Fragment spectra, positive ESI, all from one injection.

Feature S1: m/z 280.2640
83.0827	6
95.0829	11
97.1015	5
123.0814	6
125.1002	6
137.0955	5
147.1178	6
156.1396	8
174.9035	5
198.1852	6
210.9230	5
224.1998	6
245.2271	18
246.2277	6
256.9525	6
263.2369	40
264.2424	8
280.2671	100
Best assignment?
Tentatively the lipid FA 18:2 amide (C18H33NO, [M+H]+). Estimated probability 0.58. RT = 335 s.
Fragment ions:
280.2671 C18H34NO+ precursor
263.2369 C18H31O+ (loss of NH3)
245.2271 C18H29+ (loss of H2O + NH3)
198.1852 C12H24NO+ (loss of C6H10)
156.1396 C9H18NO+ (loss of C9H16)
147.1178 C11H15+ (loss of C7H19NO)
137.0955 C9H13O+ (loss of C9H21N)
123.0814 C8H11O+ (loss of C10H23N)
97.1015 C7H13+ (loss of C11H21NO)

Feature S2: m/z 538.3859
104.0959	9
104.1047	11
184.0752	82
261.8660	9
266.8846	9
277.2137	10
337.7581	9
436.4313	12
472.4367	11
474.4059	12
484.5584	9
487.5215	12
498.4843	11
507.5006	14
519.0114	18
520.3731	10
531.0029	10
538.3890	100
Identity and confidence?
Ion C27H57NO7P+, likely [M+H]+ of C27H56NO7P; structure open. RT = 343 s

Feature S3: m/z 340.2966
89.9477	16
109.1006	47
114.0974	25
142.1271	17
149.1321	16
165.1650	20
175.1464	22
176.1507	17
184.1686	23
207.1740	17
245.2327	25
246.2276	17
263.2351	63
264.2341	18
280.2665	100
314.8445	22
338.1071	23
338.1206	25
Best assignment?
Tentative formulas, best first: C19H38N3O2+ 0.15. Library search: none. RT = 341 s

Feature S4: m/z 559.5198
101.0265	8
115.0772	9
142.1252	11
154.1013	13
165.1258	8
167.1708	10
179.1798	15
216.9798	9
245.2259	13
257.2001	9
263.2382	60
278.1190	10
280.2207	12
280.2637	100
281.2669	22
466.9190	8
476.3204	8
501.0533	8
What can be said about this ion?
Tentatively the lipid FA 18:2 amide (C18H33NO, [2M+H]+). Another ion of the same compound would help confirm this. Estimated probability 0.60. RT = 341 s.
Fragment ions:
280.2637 C18H34NO+
263.2382 C18H31O+
257.2001 C17H25N2+
245.2259 C18H29+
179.1798 C13H23+

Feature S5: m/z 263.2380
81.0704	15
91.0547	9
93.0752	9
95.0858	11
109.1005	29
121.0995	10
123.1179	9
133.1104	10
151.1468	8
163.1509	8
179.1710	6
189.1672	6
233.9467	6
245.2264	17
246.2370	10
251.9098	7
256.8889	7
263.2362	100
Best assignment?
Ion formula C18H31O+; adduct and structure open. RT = 340 s

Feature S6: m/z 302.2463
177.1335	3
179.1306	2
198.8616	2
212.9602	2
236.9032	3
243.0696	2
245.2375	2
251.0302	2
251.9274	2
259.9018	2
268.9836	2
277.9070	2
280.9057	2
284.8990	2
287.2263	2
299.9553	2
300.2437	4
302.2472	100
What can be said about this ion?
Ion formula C18H33NNaO+; adduct and structure open. Another ion of the same compound would help confirm this. RT = 340 s

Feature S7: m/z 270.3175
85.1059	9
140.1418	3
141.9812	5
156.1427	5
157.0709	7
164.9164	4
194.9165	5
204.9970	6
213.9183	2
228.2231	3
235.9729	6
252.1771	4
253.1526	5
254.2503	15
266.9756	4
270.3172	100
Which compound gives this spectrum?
Ion formula probably C18H40N+. This scan alone may not settle the call. RT = 315 s

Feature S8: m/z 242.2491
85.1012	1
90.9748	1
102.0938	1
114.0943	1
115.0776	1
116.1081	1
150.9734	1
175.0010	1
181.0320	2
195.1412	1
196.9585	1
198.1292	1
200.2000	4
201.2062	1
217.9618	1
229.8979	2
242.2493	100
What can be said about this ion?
Ion formula probably C15H32NO+. RT = 319 s

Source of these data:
Organism or sample type: Mus musculus
MS platform: Bruker impact HD (Q-TOF)
Study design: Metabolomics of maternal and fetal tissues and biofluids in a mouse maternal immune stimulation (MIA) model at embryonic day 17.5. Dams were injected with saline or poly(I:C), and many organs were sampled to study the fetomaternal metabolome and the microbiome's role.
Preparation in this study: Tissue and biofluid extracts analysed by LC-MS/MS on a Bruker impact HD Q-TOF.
Sample metadata: time: embryonic day 17.5; treatment: poly(I:C) (maternal immune stimulation); material: serum
Dataset: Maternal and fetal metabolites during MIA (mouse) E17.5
